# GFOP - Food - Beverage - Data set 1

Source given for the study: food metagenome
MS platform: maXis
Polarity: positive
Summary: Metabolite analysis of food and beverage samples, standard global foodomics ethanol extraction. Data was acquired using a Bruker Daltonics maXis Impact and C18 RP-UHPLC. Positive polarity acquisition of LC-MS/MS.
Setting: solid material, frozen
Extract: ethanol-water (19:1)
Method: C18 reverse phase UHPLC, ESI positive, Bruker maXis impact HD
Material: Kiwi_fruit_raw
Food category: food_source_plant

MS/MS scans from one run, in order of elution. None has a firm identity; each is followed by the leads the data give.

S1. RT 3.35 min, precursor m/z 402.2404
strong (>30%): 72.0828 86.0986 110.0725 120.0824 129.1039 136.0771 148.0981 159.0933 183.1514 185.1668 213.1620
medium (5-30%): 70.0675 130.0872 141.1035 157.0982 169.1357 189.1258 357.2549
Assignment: Fragments with one fitting formula: 148.0981 C6H14NO3+, 141.1035 C7H13N2O+, 130.0872 C6H12NO2+.

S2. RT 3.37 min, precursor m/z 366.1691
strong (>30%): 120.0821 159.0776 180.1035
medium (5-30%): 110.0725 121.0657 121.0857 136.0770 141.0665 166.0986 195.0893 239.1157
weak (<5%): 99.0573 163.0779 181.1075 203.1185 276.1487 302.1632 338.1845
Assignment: Fragments with one fitting formula: 121.0657 C8H9O+.

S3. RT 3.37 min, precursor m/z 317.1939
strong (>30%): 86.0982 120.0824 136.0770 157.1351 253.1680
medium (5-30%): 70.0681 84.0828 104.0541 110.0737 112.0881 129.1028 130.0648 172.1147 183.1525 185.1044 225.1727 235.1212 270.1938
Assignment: Not annotated.

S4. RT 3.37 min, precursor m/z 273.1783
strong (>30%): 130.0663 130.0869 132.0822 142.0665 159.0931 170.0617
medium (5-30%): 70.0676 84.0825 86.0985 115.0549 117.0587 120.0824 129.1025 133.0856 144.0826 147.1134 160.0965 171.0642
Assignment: No confident match or formula.

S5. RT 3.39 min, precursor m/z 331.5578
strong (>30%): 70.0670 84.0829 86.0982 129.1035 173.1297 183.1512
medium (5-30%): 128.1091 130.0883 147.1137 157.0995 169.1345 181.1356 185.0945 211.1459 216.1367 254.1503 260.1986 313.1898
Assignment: Unknown.

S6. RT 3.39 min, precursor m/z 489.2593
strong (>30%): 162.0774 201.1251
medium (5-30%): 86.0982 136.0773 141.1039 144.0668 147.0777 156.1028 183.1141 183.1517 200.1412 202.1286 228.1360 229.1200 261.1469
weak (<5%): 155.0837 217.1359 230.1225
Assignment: Fragments with one fitting formula: 156.1028 C8H14NO2+, 144.0668 C6H10NO3+.

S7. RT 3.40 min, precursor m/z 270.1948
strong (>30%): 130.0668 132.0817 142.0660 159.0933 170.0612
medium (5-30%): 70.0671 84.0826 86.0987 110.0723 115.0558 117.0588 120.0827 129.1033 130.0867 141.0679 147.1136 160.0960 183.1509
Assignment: Fragments with one fitting formula: 132.0817 C9H10N+.

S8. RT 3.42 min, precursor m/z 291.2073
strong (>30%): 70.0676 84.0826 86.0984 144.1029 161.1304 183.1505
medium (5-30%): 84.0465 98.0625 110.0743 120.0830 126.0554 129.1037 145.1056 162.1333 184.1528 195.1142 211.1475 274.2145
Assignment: Tentative composition C17H27N2O2+. Much of the strong signal is not assigned to this ion.

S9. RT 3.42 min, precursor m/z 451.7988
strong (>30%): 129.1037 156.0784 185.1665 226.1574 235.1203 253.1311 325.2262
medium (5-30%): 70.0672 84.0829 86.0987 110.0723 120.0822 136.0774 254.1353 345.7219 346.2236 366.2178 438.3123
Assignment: No confident match or formula.

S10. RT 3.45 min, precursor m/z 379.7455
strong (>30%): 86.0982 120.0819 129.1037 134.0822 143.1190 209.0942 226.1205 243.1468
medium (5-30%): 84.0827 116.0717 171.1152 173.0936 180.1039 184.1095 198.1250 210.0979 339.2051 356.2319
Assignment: Fragments with one fitting formula: 143.1190 C7H15N2O+, 134.0822 C5H12NO3+, 116.0717 C5H10NO2+.

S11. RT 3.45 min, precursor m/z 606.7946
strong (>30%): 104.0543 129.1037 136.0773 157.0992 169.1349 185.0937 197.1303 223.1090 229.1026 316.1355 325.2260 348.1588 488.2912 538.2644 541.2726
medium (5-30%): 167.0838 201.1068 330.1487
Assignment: Fragments with one fitting formula: 169.1349 C9H17N2O+.

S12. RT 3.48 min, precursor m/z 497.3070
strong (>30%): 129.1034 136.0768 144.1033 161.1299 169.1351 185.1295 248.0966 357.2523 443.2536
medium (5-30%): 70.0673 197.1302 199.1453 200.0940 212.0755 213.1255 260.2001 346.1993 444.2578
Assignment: Fragments with one fitting formula: 169.1351 C9H17N2O+, 144.1033 C7H14NO2+.

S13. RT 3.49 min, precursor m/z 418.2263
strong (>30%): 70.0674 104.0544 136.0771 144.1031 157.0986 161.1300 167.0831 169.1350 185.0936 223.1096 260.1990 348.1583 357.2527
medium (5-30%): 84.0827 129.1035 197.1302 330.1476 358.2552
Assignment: Fragments with one fitting formula: 169.1350 C9H17N2O+, 144.1031 C7H14NO2+.

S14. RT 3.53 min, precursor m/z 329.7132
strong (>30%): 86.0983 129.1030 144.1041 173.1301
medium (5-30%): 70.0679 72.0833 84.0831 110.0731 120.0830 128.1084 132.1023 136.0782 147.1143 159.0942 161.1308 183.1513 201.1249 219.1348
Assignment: Fragments with one fitting formula: 128.1084 C7H14NO+.

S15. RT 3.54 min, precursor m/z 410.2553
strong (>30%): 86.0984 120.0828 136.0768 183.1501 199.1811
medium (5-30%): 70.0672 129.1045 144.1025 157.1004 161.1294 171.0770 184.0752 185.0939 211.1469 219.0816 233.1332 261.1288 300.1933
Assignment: Fragments with one fitting formula: 171.0770 C7H11N2O3+.
